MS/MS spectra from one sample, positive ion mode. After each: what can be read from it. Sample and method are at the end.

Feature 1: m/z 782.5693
tall [>30%]: 146.9818,184.0734,782.5736 | medium [10-30%]: 86.0965,723.5070 | short [<10%]: 81.0704,95.0861,101.0716,102.0685,117.0917,124.0818,125.0005,184.0485,185.0778,202.0469,231.0383,313.2786,429.6806,460.9089,599.5053,600.5093
Annotation: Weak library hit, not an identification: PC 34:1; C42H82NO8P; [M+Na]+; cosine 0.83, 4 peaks. No formula scored well. Fragments with one fitting formula: 86.0965 C5H12N+. Retention 6.7 min.

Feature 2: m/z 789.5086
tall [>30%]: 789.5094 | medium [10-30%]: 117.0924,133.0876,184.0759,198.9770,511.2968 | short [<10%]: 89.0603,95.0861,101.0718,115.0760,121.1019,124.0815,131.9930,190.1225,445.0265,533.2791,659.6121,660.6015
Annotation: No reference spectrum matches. No formula scored well. Fragments with one fitting formula: 121.1019 C9H13+, 115.0760 C6H11O2+, 101.0718 C4H9N2O+, 95.0861 C7H11+, 89.0603 C4H9O2+. Retention 6.6 min.

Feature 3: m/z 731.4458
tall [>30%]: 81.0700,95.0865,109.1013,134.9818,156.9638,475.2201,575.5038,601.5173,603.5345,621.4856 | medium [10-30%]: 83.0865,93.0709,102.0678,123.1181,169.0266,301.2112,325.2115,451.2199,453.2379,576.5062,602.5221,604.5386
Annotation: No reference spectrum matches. No formula scored well. Fragments with one fitting formula: 109.1013 C8H13+, 95.0865 C7H11+, 93.0709 C7H9+, 83.0865 C6H11+, 81.0700 C6H9+. Retention 6.9 min.

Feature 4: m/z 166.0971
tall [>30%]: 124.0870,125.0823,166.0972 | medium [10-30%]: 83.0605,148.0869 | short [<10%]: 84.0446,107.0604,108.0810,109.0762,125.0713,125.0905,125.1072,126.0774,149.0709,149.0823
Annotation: Ion C8H12N3O+, likely [M+H]+ of C8H11N3O; structure open. Estimated probability 0.89. Retention 6.8 min.
Peak formulas, by exact mass: m/z 83.0605 C4H7N2+ loss of C4H5NO; m/z 84.0446 C4H6NO+ loss of C4H6N2; m/z 107.0604 C6H7N2+ loss of C2H5NO; m/z 124.0870 C6H10N3+ loss of C2H2O; m/z 125.0713 C6H9N2O+ loss of C2H3N; m/z 148.0869 C8H10N3+ loss of H2O; m/z 166.0972 C8H12N3O+ (precursor)
Ranked candidates for C8H11N3O [M+H]+: N-(2,5-dimethylpyrimidin-4-yl)acetamide, CC(=O)Nc1nc(C)ncc1C (in silico): 9%; CC(=O)Nc1cnc(C)nc1C (in silico): 4%; CC(=O)Nc1nc(C)cnc1C (in silico): 4%; not listed: 83%

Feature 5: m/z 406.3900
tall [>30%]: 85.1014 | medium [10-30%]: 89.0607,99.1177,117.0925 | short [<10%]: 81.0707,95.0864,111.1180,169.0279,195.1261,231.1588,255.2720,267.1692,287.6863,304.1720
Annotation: Ion C23H52NO4+, likely [M+NH4]+ of C23H48O4; structure open. Estimated probability 0.89. Retention 6.1 min.
Peak formulas, by exact mass: m/z 81.0707 C6H9+; m/z 85.1014 C6H13+; m/z 95.0864 C7H11+; m/z 99.1177 C7H15+
Ranked candidates for C23H48O4 [M+NH4]+: CCCCCCCCCCCCCCOCC(C)OCC(C)OCC(C)O: 22%; 2-[2-(2-tetradecoxypropoxy)propoxy]propan-1-ol, CCCCCCCCCCCCCCOC(C)COC(C)COC(C)CO: 3%; not listed: 75%

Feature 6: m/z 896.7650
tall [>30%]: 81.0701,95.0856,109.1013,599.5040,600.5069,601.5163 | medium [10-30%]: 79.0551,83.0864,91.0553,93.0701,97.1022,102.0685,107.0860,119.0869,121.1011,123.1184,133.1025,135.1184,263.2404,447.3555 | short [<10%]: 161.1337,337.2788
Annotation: Ion C57H102NO6+, likely [M+NH4]+ of C57H98O6; structure open. This scan alone may not settle the call. Estimated probability 0.73. Retention 6.9 min.
Peak formulas, by exact mass: m/z 79.0551 C6H7+; m/z 81.0701 C6H9+; m/z 83.0864 C6H11+; m/z 91.0553 C7H7+; m/z 93.0701 C7H9+; m/z 95.0856 C7H11+; m/z 97.1022 C7H13+; m/z 107.0860 C8H11+; m/z 109.1013 C8H13+; m/z 121.1011 C9H13+; m/z 599.5040 C39H67O4+; m/z 601.5163 C39H69O4+

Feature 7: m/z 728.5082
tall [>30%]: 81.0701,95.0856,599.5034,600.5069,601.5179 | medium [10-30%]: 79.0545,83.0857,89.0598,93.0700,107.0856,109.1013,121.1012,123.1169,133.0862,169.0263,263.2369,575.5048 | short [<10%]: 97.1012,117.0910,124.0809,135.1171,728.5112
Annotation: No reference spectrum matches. No formula scored well. Fragments with one fitting formula: 135.1171 C10H15+, 133.0862 C6H13O3+, 123.1169 C9H15+, 121.1012 C9H13+, 109.1013 C8H13+, 107.0856 C8H11+, 97.1012 C7H13+, 95.0856 C7H11+, 93.0700 C7H9+, 89.0598 C4H9O2+, 83.0857 C6H11+, 81.0701 C6H9+, 79.0545 C6H7+. Retention 6.2 min.

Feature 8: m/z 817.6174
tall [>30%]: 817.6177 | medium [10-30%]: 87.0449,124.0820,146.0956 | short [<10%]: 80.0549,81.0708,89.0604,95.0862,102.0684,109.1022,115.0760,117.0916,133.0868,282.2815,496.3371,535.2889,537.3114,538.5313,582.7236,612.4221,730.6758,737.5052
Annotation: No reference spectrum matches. No formula scored well. Fragments with one fitting formula: 146.0956 C10H12N+, 133.0868 C6H13O3+, 117.0916 C6H13O2+, 115.0760 C6H11O2+, 109.1022 C8H13+, 95.0862 C7H11+, 89.0604 C4H9O2+, 87.0449 C4H7O2+, 81.0708 C6H9+. Retention 7.0 min.

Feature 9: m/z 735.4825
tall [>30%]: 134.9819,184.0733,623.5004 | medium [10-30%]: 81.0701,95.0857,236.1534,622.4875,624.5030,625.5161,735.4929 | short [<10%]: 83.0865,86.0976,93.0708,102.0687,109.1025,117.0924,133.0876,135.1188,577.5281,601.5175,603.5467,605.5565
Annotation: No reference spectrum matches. No formula scored well. Fragments with one fitting formula: 95.0857 C7H11+, 93.0708 C7H9+, 83.0865 C6H11+, 81.0701 C6H9+. Retention 6.0 min.

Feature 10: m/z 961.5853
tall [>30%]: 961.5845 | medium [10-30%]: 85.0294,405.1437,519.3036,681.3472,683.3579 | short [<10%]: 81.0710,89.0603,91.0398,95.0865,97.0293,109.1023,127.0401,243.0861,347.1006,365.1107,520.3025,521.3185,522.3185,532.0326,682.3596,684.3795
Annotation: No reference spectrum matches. No formula scored well. Fragments with one fitting formula: 97.0293 C5H5O2+, 95.0865 C7H11+, 91.0398 C3H7O3+, 89.0603 C4H9O2+, 85.0294 C4H5O2+. Retention 6.2 min.

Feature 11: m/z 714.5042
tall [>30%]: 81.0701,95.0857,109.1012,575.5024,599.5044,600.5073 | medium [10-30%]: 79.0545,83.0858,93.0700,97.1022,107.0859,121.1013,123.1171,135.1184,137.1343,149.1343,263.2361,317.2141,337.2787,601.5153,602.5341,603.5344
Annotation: Best ion formula, uncertain: C39H73NO8P+. Estimated probability 0.83. Retention 5.9 min.
Peak formulas, by exact mass: m/z 79.0545 C6H7+; m/z 81.0701 C6H9+; m/z 83.0858 C6H11+; m/z 93.0700 C7H9+; m/z 95.0857 C7H11+; m/z 97.1022 C7H13+; m/z 107.0859 C8H11+; m/z 109.1012 C8H13+; m/z 121.1013 C9H13+; m/z 123.1171 C9H15+; m/z 263.2361 C18H31O+; m/z 317.2141 C23H27N+•; m/z 337.2787 C24H35N+•; m/z 575.5024 C37H67O4+ loss of C2H6NO4P

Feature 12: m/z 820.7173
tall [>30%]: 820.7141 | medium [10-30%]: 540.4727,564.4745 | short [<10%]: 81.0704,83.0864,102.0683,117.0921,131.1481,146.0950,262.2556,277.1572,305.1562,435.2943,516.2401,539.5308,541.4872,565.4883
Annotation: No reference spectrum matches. No formula scored well. Fragments with one fitting formula: 117.0921 C6H13O2+, 83.0864 C6H11+, 81.0704 C6H9+. Retention 6.9 min.

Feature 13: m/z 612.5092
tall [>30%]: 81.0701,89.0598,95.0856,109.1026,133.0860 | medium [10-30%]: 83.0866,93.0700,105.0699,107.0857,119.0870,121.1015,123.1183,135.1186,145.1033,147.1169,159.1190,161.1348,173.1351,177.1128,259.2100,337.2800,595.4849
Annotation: Ion C32H70NO9+, likely [M+NH4]+ of C32H66O9; structure open. Class: Organooxygen compounds. This scan alone may not settle the call. Estimated probability 0.83. Retention 5.9 min.
Peak formulas, by exact mass: m/z 81.0701 C6H9+; m/z 93.0700 C7H9+; m/z 95.0856 C7H11+; m/z 105.0699 C8H9+; m/z 107.0857 C8H11+; m/z 121.1015 C9H13+; m/z 147.1169 C11H15+
Ranked candidates for C32H66O9 [M+NH4]+: CCCCCCCCCCCCCCCCOCCOCCOCCOCCOCCOCCOCCOCCO: 43%; not listed: 57%

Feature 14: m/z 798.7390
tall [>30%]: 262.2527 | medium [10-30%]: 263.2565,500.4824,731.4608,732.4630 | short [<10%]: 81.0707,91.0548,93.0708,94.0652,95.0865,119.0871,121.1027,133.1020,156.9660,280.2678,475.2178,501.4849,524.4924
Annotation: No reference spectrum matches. No formula scored well. Fragments with one fitting formula: 94.0652 C6H8N+, 81.0707 C6H9+. Retention 6.9 min.

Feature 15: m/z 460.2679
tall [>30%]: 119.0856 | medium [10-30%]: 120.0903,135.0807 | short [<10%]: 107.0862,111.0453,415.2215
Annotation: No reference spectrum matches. No formula scored well. Fragments with one fitting formula: 119.0856 C9H11+, 107.0862 C8H11+. Retention 6.4 min.

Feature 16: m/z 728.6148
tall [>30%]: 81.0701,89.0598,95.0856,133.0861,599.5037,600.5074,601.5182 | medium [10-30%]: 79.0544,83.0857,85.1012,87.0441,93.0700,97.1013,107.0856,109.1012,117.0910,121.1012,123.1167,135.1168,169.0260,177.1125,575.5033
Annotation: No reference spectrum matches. No formula scored well. Fragments with one fitting formula: 135.1168 C10H15+, 123.1167 C9H15+, 121.1012 C9H13+, 109.1012 C8H13+, 107.0856 C8H11+, 97.1013 C7H13+, 95.0856 C7H11+, 93.0700 C7H9+, 89.0598 C4H9O2+, 87.0441 C4H7O2+, 85.1012 C6H13+, 83.0857 C6H11+, 81.0701 C6H9+, 79.0544 C6H7+. Retention 6.2 min.

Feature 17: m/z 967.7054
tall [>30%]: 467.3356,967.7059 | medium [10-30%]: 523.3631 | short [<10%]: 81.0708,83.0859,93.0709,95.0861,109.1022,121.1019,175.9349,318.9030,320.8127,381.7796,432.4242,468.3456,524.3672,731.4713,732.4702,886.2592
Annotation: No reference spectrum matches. No formula scored well. Fragments with one fitting formula: 121.1019 C9H13+, 109.1022 C8H13+, 95.0861 C7H11+, 93.0709 C7H9+, 83.0859 C6H11+, 81.0708 C6H9+. Retention 6.7 min.

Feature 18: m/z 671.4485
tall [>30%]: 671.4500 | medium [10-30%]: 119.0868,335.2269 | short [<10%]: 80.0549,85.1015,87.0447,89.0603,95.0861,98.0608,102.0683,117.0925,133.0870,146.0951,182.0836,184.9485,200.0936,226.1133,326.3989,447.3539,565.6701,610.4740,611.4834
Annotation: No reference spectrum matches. No formula scored well. Fragments with one fitting formula: 98.0608 C5H8NO+, 95.0861 C7H11+, 89.0603 C4H9O2+, 87.0447 C4H7O2+, 85.1015 C6H13+. Retention 6.2 min.

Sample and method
Organism: Zea mays with Bacillus subtilis
Instrument: Q-Exactive
Study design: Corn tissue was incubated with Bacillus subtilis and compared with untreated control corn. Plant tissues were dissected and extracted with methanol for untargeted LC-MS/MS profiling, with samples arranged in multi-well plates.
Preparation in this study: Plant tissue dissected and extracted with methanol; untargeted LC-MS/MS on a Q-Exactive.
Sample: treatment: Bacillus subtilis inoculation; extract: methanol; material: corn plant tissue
Study: Corn-Bacillus Interaction V
